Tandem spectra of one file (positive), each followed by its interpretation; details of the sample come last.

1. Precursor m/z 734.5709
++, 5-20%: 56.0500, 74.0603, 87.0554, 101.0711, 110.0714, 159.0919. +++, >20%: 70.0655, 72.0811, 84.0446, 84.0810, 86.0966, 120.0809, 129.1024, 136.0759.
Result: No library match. Formula: undetermined. Low-mass fragments fit 159.0919 C10H11N2+, 136.0759 C8H10NO+, 129.1024 C6H13N2O+, 120.0809 C8H10N+, 110.0714 C5H8N3+, 101.0711 C4H9N2O+, 87.0554 C3H7N2O+, 86.0966 C5H12N+, 84.0810 C5H10N+, 84.0446 C4H6NO+, 74.0603 C3H8NO+, 72.0811 C4H10N+, 70.0655 C4H8N+, 56.0500 C3H6N+. Observed at 4.7 min.

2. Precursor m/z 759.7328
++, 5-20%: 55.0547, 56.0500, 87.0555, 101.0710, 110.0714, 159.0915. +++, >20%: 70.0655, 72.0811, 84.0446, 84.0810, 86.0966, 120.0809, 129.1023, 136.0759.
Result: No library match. Ranked ion formulas (unconfirmed): C49H95N2O3+, score 0.71. The first would be C49H94N2O3 as [M+H]+. Assuming C49H95N2O3+: fragments: 159.0915 C10H11N2+, 136.0759 C8H10NO+, 129.1023 C6H13N2O+, 120.0809 C8H10N+, 101.0710 C4H9N2O+, 87.0555 C3H7N2O+, 86.0966 C5H12N+, 84.0810 C5H10N+, 84.0446 C4H6NO+, 72.0811 C4H10N+, 70.0655 C4H8N+, 56.0500 C3H6N+, 55.0547 C4H7+. Observed at 4.7 min.

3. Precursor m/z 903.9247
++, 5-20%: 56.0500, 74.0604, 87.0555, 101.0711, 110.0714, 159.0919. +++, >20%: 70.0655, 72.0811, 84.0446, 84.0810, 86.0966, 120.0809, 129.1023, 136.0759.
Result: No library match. Formula: undetermined. Low-mass fragments fit 159.0919 C10H11N2+, 136.0759 C8H10NO+, 129.1023 C6H13N2O+, 120.0809 C8H10N+, 110.0714 C5H8N3+, 101.0711 C4H9N2O+, 87.0555 C3H7N2O+, 86.0966 C5H12N+, 84.0810 C5H10N+, 84.0446 C4H6NO+, 74.0604 C3H8NO+, 72.0811 C4H10N+, 70.0655 C4H8N+, 56.0500 C3H6N+. Observed at 4.7 min.
